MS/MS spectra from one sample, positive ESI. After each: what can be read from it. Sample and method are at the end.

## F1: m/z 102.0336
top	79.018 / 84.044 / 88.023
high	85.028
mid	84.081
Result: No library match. No confident formula. Elutes at 262 s.

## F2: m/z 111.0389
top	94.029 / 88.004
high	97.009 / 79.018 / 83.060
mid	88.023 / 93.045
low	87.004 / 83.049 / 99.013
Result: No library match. No confident formula. Elutes at 263 s.

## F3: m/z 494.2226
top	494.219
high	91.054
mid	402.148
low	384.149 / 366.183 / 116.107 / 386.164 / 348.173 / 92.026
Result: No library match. No confident formula. Small ions: 116.107 C6H14NO+, 91.054 C7H7+. Often a marker: 91.054 (benzyl or tropylium); isomers are possible. Elutes at 264 s.

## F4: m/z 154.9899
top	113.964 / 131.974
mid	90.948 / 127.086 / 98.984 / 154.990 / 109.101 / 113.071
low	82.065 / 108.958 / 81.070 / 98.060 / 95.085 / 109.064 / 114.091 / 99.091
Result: Reads as inorganic or metal-containing ion. Estimated probability 0.80. Elutes at 264 s.

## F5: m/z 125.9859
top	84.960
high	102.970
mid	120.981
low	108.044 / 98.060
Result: Reads as calcium adduct ion (CaC3H4NO2+). Estimated probability 0.65. Elutes at 264 s.

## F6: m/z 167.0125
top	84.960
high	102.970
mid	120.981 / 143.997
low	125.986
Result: Reads as inorganic or metal-containing ion. Estimated probability 0.80. Elutes at 268 s.

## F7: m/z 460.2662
top	119.085 / 460.260
high	91.054 / 135.080
mid	368.200 / 415.211
low	107.085 / 281.138 / 116.107
Result: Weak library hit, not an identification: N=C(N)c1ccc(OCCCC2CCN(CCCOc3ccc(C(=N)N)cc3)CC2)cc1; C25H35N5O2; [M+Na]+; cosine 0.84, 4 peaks. No confident formula. Small ions: 135.080 C9H11O+, 119.085 C9H11+, 91.054 C7H7+. Often a marker: 91.054 (benzyl or tropylium); isomers are possible. Elutes at 271 s.

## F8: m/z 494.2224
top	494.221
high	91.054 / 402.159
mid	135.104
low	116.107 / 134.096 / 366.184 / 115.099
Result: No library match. No confident formula. Small ions: 134.096 C9H12N+, 116.107 C6H14NO+, 91.054 C7H7+. Often a marker: 91.054 (benzyl or tropylium); isomers are possible. Elutes at 274 s.

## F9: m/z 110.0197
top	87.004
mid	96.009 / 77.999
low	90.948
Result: Reads as magnesium adduct ion (MgC2H4N3O+). This scan alone may not settle the call. Estimated probability 0.90. Elutes at 274 s.

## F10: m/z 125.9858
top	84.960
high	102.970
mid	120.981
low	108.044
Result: Reads as calcium adduct ion (CaC3H4NO2+). Estimated probability 0.65. Elutes at 275 s.

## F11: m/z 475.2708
top	475.272 [precursor]
high	91.054 [C7H7+] / 383.209 [C20H32ClN2O3+ (C7H8 lost)]
mid	116.107 [C6H14NO+]
low	296.139 / 95.039 / 312.123 / 92.026 / 251.228 / 91.913 / 400.298 / 423.125 / 336.958 / 103.110 / 215.097 / 131.147 / 442.124
Result: Ion formula probably C27H40ClN2O3+. Estimated probability 0.57. Elutes at 275 s.

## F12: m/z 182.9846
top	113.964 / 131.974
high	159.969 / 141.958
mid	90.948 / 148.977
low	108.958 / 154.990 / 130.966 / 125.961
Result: Reads as inorganic or metal-containing ion. Estimated probability 0.80. Elutes at 276 s.

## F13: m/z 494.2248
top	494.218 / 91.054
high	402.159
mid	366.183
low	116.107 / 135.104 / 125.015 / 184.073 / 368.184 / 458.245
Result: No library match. No confident formula. Small ions: 116.107 C6H14NO+, 91.054 C7H7+. Often a marker: 91.054 (benzyl or tropylium); isomers are possible. Elutes at 277 s.

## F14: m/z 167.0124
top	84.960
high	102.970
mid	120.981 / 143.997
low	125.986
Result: Reads as inorganic or metal-containing ion. Estimated probability 0.80. Elutes at 280 s.

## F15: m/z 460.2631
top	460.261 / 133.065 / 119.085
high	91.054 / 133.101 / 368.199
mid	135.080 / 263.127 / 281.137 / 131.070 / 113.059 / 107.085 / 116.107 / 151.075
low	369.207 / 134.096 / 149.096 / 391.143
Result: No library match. No confident formula. Small ions: 135.080 C9H11O+, 133.101 C10H13+, 131.070 C6H11O3+, 119.085 C9H11+, 116.107 C6H14NO+, 113.059 C6H9O2+, 107.085 C8H11+, 91.054 C7H7+. Often a marker: 91.054 (benzyl or tropylium); isomers are possible. Elutes at 282 s.

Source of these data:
Species: Homo sapiens
MS platform: Q Exactive
Extract: methanol-water (1:1)
Material: tooth powder
Clinical group: no disease reported
Method: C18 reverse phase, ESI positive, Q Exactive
Dataset: phase2 1000 teeth
Keywords: Teeth, Stains
